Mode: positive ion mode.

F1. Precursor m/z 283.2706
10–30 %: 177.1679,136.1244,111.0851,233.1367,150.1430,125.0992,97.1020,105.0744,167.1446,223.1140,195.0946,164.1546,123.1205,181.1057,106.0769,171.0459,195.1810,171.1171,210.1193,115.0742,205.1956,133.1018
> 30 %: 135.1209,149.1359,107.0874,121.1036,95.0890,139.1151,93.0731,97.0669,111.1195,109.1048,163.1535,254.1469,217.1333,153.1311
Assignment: Unknown. Eluted at 647 s.

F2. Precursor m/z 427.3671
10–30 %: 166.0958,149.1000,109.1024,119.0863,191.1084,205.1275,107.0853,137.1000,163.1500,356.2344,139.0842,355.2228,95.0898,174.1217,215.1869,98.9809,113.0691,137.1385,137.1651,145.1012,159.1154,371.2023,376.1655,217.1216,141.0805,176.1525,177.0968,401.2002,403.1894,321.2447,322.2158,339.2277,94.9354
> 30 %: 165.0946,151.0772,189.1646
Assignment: Small ions: 174.1217 C7H16N3O2+, 163.1500 C12H19+, 109.1024 C8H13+. Eluted at 657 s.

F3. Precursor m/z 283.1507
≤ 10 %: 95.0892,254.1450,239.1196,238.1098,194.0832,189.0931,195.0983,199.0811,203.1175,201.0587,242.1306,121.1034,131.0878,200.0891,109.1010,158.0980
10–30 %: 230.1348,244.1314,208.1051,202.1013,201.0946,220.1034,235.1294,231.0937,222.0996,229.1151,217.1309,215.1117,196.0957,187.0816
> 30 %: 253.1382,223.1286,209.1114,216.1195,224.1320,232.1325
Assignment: Neutral losses: CH2O to 253.1382, C2H4O2 to 223.1286. Eluted at 671 s.

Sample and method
Species: Homo sapiens
Acquired on: maXis
Study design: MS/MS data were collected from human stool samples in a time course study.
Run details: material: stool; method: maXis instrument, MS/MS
Title: Human Stool Study from Human Stool
